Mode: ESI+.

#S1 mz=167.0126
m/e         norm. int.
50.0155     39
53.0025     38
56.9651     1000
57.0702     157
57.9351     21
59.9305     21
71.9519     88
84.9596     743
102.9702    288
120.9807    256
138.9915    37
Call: Likely inorganic or metal-containing ion. Estimated probability 0.80. RT 11.2 min.

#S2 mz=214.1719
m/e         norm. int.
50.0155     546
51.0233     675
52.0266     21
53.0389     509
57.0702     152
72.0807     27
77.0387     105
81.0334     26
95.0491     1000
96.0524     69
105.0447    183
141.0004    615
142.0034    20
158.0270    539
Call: No confident formula. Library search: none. RT 11.2 min.

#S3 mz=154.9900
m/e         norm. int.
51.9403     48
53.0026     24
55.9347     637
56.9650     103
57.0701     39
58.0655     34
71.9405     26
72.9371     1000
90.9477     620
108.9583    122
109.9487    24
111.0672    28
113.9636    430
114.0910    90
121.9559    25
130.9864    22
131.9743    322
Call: Likely inorganic or metal-containing ion. Estimated probability 0.80. RT 11.2 min.

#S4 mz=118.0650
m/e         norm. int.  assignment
50.0155     446         C4H2+•
51.0233     877         C4H3+ (C4H5N lost)
52.0266     32
53.0025     101
53.0389     408         C4H5+ (C4H3N lost)
55.0181     23
56.9653     23
58.0653     206
59.0732     50
65.0023     116
72.0810     37
77.0384     189         C6H5+ (C2H3N lost)
78.8715     29
91.0544     38
95.0491     1000
105.0447    177
118.0650    909         C8H8N+ precursor
Call: The ion is C8H8N+. Estimated probability 0.99. RT 11.3 min.

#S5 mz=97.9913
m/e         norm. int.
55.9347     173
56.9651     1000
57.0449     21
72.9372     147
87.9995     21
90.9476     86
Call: Likely inorganic or metal-containing ion. Estimated probability 0.80. RT 11.3 min.

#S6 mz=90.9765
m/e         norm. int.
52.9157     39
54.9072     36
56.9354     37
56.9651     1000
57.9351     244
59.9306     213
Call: Likely inorganic or metal-containing ion. Estimated probability 0.80. RT 11.3 min.

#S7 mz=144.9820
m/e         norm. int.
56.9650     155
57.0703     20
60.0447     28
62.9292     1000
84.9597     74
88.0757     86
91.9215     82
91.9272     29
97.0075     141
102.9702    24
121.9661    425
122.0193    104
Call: Likely inorganic or metal-containing ion. This scan alone may not settle the call. Estimated probability 0.78. RT 11.3 min.

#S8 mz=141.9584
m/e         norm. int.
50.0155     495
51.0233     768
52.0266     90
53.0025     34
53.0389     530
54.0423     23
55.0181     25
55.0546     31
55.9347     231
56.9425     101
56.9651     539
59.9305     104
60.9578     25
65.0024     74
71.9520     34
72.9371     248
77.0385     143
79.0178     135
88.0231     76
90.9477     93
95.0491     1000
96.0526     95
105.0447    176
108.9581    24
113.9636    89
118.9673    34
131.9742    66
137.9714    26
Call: Likely iron adduct ion: FeC3H4NO2+. Estimated probability 0.97. RT 11.3 min.

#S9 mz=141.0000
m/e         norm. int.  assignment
50.0155     558         C4H2+•
51.0233     781         C4H3+ (C2H2O2S lost)
53.0025     76          C3HO+ (C3H4OS lost)
53.0389     590         C4H5+ (C2O2S lost)
55.9347     204
56.9425     96
56.9649     21
57.9350     94
59.9305     75
65.0023     78          C4HO+ (C2H4OS lost)
72.9371     200
77.0386     162         C6H5+ (O2S lost)
90.9476     78
95.0491     1000
96.0522     46
105.0444    186
113.9638    74
116.9720    22
118.9672    31
131.9742    78
Call: The ion is C6H5O2S+. Likely class: Benzene and substituted derivatives. Estimated probability 1.00. RT 11.3 min.

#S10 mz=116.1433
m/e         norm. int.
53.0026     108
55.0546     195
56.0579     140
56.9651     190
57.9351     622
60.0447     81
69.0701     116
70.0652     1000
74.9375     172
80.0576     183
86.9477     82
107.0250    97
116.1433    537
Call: No confident formula. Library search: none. RT 11.3 min.

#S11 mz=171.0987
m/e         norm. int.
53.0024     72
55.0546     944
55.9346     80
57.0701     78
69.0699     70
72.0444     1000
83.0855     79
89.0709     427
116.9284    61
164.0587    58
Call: Fragments with one fitting formula: 57.0701 C4H9+. No confident formula. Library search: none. RT 11.3 min.

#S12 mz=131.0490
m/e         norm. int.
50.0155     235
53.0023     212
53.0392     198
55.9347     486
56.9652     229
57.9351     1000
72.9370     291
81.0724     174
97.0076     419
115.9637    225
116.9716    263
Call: Best ion formula, uncertain: C9H7O+. This scan alone may not settle the call. RT 11.3 min.

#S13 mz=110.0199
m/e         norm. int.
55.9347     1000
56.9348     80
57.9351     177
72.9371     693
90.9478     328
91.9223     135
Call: Likely inorganic or metal-containing ion. Estimated probability 0.80. RT 11.3 min.

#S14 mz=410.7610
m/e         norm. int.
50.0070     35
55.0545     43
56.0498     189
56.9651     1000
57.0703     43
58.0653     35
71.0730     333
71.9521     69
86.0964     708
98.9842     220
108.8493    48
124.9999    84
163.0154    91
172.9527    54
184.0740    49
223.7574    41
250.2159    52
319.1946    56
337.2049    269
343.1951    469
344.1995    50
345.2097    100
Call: Fragments with one fitting formula: 86.0964 C5H12N+, 56.0498 C3H6N+. No confident formula. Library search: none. RT 11.4 min.

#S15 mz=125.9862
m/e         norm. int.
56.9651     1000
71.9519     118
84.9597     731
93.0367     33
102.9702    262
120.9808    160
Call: Likely inorganic or metal-containing ion. Estimated probability 0.80. RT 11.4 min.

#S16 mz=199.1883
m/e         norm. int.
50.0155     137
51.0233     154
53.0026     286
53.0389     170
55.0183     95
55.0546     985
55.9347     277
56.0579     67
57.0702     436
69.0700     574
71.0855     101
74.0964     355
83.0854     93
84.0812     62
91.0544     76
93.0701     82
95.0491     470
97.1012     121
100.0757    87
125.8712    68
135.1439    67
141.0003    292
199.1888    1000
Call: Ion C12H24NO+, likely [M+H]+ of C12H23NO; structure open. What was isolated is the M+1 isotope of that ion. Estimated probability 0.92. RT 11.4 min.

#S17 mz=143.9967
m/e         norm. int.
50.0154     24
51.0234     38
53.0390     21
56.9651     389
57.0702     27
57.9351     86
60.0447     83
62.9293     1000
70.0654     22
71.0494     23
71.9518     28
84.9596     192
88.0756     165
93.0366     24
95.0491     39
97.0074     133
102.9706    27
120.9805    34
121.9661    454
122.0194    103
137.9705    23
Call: Likely inorganic or metal-containing ion. Estimated probability 0.80. RT 11.4 min.

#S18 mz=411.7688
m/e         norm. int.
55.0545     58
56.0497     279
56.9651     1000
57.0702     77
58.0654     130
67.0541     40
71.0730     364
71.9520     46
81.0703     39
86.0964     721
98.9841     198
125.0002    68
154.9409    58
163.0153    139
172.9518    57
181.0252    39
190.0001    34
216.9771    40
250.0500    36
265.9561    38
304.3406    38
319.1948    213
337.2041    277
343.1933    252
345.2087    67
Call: Fragments with one fitting formula: 86.0964 C5H12N+, 58.0654 C3H8N+, 57.0702 C4H9+, 56.0497 C3H6N+, 55.0545 C4H7+. Commonly read as 86.0964 (leucine or isoleucine immonium), though other structures fit. No confident formula. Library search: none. RT 11.4 min.

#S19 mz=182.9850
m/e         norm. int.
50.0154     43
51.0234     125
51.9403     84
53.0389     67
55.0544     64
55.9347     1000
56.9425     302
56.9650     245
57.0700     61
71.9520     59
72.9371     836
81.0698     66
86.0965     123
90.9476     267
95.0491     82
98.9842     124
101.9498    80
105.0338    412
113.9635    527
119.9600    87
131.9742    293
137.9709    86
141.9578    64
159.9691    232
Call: Likely inorganic or metal-containing ion. Estimated probability 0.80. RT 11.4 min.

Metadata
Organism: Homo sapiens
Mass spectrometer: Q Exactive
Study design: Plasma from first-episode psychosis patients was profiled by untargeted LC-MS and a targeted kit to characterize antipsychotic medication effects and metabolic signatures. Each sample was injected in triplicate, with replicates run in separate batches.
Clinical group: first episode psychosis
Material: plasma
Dataset: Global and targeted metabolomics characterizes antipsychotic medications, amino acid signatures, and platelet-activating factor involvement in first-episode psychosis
